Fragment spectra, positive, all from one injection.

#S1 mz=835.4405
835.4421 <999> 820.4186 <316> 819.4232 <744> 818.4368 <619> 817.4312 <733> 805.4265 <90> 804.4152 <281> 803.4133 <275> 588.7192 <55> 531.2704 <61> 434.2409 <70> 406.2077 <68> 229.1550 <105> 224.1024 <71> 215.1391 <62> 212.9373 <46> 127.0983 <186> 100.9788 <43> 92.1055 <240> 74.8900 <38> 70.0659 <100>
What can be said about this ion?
Precursor loses H2O to 817.4312. Small ions: 127.0983 C5H11N4+, 70.0659 C4H8N+. RT = 596 s

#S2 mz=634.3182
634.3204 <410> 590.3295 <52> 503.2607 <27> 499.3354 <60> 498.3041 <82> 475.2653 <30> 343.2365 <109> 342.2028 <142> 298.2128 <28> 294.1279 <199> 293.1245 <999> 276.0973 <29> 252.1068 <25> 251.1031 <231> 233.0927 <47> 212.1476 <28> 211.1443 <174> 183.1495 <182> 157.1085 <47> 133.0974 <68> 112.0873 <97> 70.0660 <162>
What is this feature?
Ion C29H44N7O9+, likely [M+H]+ of C29H43N7O9; structure open. Likely class: Carboxylic acids and derivatives. RT = 593 s.
Annotated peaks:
70.0660 = C4H8N+
112.0873 = C5H10N3+
133.0974 = C5H13N2O2+
157.1085 = C6H13N4O+
183.1495 = C10H19N2O+
211.1443 = C11H19N2O2+
233.0927 = C12H13N2O3+
251.1031 = C12H15N2O4+
342.2028 = C16H28N3O5+
498.3041 = C22H40N7O6+
590.3295 = C28H44N7O7+ (CO2 lost)
634.3204 = C29H44N7O9+ (precursor)

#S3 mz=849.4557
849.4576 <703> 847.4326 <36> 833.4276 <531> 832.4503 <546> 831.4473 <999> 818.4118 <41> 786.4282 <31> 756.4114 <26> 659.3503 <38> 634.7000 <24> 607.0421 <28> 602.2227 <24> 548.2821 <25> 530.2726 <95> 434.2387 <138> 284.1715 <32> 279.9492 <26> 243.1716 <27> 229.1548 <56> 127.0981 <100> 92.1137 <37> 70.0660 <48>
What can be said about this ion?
Precursor loses H2O to 831.4473. Small ions: 127.0981 C5H11N4+. RT = 597 s

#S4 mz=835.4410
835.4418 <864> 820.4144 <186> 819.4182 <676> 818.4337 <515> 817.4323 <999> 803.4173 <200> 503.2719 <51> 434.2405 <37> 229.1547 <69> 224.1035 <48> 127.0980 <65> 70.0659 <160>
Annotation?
Precursor loses H2O to 817.4323, CH4O to 803.4173. Small ions: 127.0980 C5H11N4+, 70.0659 C4H8N+. RT = 591 s

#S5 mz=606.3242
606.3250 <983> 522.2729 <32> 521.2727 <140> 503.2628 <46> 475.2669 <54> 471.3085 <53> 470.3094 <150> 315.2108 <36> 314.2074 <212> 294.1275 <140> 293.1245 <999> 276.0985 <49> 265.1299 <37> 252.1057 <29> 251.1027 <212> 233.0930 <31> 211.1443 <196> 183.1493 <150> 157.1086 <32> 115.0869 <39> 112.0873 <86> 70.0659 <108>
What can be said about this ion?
[M+H]+ of C28H43N7O8; a weak lead is nazumamide A, CCC(NC(=O)C(NC(=O)C1CCCN1C(=O)C(CCCNC(=N)N)NC(=O)c1cc(O)ccc1O)C(C)CC)C(=O)O or something close to it. Likely class: Carboxylic acids and derivatives. RT = 599 s.
Annotated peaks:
70.0659 = C4H8N+
112.0873 = C5H10N3+
183.1493 = C10H19N2O+
211.1443 = C11H19N2O2+
251.1027 = C12H15N2O4+
276.0985 = C13H14N3O4+
470.3094 = C21H40N7O5+
475.2669 = C23H35N6O5+
503.2628 = C24H35N6O6+
521.2727 = C24H37N6O7+ (C4H7NO lost)
606.3250 = C28H44N7O8+ (precursor)
Candidates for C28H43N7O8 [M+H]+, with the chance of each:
40% nazumamide A, CCC(NC(=O)C(NC(=O)C1CCCN1C(=O)C(CCCNC(=N)N)NC(=O)c1cc(O)ccc1O)C(C)CC)C(=O)O
8% CCC(C)C(NC(=O)C1CCCN1C(=O)C(CCCNC(=N)N)NC(=O)c1cc(O)ccc1O)C(=O)C(N)(CC)C(=O)O
52% none of these

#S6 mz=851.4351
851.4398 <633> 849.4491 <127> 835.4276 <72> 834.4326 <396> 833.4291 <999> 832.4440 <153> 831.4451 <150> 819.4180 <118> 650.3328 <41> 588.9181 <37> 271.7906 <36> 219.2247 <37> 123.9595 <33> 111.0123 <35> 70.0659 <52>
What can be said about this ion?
Precursor loses H2O to 833.4291. Small ions: 70.0659 C4H8N+. RT = 593 s

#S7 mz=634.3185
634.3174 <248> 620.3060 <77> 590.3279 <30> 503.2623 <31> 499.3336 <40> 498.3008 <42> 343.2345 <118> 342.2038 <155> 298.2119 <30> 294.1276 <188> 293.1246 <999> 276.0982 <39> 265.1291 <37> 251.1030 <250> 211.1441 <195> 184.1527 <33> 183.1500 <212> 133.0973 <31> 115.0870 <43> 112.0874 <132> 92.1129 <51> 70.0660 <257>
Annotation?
Ion C29H44N7O9+, likely [M+H]+ of C29H43N7O9; structure open. Likely class: Carboxylic acids and derivatives. RT = 592 s.
Annotated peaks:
70.0660 = C4H8N+
112.0874 = C5H10N3+
115.0870 = C5H11N2O+
183.1500 = C10H19N2O+
211.1441 = C11H19N2O2+
251.1030 = C12H15N2O4+
343.2345 = C16H31N4O4+
620.3060 = C28H42N7O9+ (CH2 lost)
634.3174 = C29H44N7O9+ (precursor)

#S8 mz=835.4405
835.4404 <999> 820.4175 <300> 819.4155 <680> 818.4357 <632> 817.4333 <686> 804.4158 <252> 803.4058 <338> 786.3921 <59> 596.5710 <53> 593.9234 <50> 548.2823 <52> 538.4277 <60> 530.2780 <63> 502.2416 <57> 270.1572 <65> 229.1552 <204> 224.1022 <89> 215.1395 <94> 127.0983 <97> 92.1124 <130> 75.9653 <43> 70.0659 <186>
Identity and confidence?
Precursor loses H2O to 817.4333. Small ions: 127.0983 C5H11N4+, 70.0659 C4H8N+. RT = 598 s

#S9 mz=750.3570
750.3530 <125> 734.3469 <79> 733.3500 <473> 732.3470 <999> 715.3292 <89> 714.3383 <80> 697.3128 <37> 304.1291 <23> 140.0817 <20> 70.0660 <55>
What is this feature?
Tentative composition C36H48N9O9+. A better scan would help confirm this. RT = 591 s.
Annotated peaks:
70.0660 = C4H8N+
714.3383 = C36H44N9O7+ (2 H2O lost)
732.3470 = C36H46N9O8+ (H2O lost)
750.3530 = C36H48N9O9+ (precursor)

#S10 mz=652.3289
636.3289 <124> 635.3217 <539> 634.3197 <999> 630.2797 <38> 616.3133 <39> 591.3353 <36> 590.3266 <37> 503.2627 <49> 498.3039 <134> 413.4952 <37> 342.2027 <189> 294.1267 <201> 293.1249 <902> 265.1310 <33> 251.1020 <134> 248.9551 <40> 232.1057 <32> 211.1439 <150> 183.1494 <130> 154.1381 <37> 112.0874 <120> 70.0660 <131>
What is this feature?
Tentative composition C29H46N7O10+. This ion alone may not settle the call. RT = 595 s.
Annotated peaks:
70.0660 = C4H8N+
112.0874 = C5H10N3+
183.1494 = C10H19N2O+
211.1439 = C9H17N5O+•
342.2027 = C16H28N3O5+
634.3197 = C29H44N7O9+ (H2O lost)

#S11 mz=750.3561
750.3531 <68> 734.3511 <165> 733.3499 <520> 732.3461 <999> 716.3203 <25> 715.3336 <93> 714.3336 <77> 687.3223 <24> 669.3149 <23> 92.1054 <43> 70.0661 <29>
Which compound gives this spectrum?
Tentative composition C36H48N9O9+. A better scan would help confirm this. RT = 597 s.
Annotated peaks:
732.3461 = C36H46N9O8+ (H2O lost)
750.3531 = C36H48N9O9+ (precursor)

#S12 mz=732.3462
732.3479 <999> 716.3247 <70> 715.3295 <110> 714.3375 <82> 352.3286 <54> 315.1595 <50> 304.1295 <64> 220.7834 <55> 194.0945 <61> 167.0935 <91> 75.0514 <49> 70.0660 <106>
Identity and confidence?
Composition C36H46N9O8+; not identified further. Likely class: Carboxylic acids and derivatives. A better scan would help confirm this. RT = 592 s.
Annotated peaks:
70.0660 = C4H8N+
167.0935 = C7H11N4O+
194.0945 = C11H14O3+•
304.1295 = C15H18N3O4+
315.1595 = C19H23O4+
714.3375 = C36H44N9O7+ (H2O lost)
732.3479 = C36H46N9O8+ (precursor)

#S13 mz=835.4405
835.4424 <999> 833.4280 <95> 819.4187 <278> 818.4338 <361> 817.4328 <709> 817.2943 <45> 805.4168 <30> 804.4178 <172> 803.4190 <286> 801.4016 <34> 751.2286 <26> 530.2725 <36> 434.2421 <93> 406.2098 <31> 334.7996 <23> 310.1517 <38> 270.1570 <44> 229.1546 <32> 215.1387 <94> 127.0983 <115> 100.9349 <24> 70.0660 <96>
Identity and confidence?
Precursor loses H2O to 817.4328, CH4O to 803.4190. Small ions: 127.0983 C5H11N4+, 70.0660 C4H8N+. RT = 595 s

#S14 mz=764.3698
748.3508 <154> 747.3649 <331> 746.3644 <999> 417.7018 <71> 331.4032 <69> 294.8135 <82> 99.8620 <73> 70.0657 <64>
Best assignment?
Ion C37H50N9O9+, likely [M+H]+ of C37H49N9O9; structure open. A better scan would help confirm this. RT = 594 s.
Annotated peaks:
70.0657 = C4H8N+
746.3644 = C37H48N9O8+ (H2O lost)

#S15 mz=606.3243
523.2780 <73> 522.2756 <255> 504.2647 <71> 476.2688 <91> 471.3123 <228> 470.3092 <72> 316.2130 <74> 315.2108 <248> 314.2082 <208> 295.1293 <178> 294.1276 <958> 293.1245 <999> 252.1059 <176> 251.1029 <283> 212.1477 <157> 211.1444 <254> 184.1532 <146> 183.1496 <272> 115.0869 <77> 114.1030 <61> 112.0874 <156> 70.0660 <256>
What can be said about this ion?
[M+H]+ of C28H43N7O8; a weak lead is nazumamide A, CCC(NC(=O)C(NC(=O)C1CCCN1C(=O)C(CCCNC(=N)N)NC(=O)c1cc(O)ccc1O)C(C)CC)C(=O)O or something close to it. Likely class: Carboxylic acids and derivatives. RT = 594 s.
Annotated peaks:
70.0660 = C4H8N+
112.0874 = C5H10N3+
114.1030 = C5H12N3+
115.0869 = C5H11N2O+
183.1496 = C10H19N2O+
211.1444 = C11H19N2O2+
251.1029 = C12H15N2O4+
314.2082 = C15H28N3O4+
470.3092 = C21H40N7O5+
476.2688 = C27H34N5O3+
Candidates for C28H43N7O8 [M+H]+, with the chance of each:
40% nazumamide A, CCC(NC(=O)C(NC(=O)C1CCCN1C(=O)C(CCCNC(=N)N)NC(=O)c1cc(O)ccc1O)C(C)CC)C(=O)O
8% CCC(C)C(NC(=O)C1CCCN1C(=O)C(CCCNC(=N)N)NC(=O)c1cc(O)ccc1O)C(=O)C(N)(CC)C(=O)O
52% none of these

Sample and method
Organism or sample type: Theonella swinhoei
Acquired on: Q Exactive
Preparation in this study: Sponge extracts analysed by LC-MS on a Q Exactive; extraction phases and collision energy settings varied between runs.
Dataset: Theonella swinhoei (white chemotype)
